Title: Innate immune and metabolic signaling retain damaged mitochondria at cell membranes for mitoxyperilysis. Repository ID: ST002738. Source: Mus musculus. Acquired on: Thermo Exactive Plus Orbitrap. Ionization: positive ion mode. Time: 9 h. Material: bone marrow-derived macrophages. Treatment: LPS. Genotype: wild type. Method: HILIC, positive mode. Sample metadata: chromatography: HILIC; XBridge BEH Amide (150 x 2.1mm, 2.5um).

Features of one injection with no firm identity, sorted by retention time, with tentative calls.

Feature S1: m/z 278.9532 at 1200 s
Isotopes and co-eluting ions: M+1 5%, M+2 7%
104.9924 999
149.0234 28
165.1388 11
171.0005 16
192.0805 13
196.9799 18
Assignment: Candidate ion formulas, none certain: C8H8O5PS2+ (71% of fragment height).

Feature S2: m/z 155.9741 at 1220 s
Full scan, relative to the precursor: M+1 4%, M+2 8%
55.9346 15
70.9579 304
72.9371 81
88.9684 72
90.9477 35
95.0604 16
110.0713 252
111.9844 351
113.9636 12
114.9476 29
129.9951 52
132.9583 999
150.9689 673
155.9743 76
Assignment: Reads as inorganic or metal-containing ion.

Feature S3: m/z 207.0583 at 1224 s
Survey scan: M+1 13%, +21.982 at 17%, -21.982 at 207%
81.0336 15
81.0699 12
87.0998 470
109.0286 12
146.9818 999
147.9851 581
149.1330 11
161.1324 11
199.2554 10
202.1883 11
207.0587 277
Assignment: Losses from the precursor: C3H9N to 147.9851. Composition C5H14NNaO4P+; not identified further. The selected precursor is its M+1 isotope peak.

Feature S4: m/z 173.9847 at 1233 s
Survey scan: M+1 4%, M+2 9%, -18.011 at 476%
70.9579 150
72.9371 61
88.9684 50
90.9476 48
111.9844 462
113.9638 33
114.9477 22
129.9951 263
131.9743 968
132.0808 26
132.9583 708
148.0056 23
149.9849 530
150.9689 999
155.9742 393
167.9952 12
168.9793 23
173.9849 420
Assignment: Reads as inorganic or metal-containing ion.

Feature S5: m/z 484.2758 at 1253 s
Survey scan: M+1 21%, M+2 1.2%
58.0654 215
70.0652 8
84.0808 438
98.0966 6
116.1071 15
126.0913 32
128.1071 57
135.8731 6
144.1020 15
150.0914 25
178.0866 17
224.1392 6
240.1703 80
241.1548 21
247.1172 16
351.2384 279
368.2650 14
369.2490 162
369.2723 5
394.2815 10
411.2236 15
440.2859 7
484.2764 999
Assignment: By mass alone: 128.1071 C7H14NO+, 84.0808 C5H10N+, 58.0654 C3H8N+. Candidate ion formulas, none certain: C21H42NO11+ (88% of fragment height).

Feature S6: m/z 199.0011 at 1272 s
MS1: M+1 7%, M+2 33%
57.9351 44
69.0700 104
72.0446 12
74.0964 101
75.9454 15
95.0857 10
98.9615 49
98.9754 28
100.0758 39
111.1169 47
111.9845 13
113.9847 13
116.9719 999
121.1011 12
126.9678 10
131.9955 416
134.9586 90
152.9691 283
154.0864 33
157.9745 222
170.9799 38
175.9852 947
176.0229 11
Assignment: Reads as inorganic or metal-containing ion.

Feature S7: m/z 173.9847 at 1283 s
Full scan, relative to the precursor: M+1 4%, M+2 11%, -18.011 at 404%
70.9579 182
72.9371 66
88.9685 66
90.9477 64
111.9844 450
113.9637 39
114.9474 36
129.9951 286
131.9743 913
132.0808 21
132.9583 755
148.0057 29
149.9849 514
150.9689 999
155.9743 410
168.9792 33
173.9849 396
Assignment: Reads as inorganic or metal-containing ion.

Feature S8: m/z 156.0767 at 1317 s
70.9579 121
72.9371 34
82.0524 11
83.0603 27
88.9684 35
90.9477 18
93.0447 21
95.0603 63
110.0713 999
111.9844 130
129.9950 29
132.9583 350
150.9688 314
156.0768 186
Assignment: Losses from the precursor: CH2O2 to 110.0713. Main product ions: 110.0713 C5H8N3+, 95.0603 C5H7N2+. [M+H]+ of C6H9N3O2; best candidate, uncertain: histidine, NC(Cc1c[nH]cn1)C(=O)O. Class: Carboxylic acids and derivatives. The spectrum may be mixed.
Structure candidates for C6H9N3O2 [M+H]+, most likely first: 0.67 histidine, NC(Cc1c[nH]cn1)C(=O)O; 0.33 other
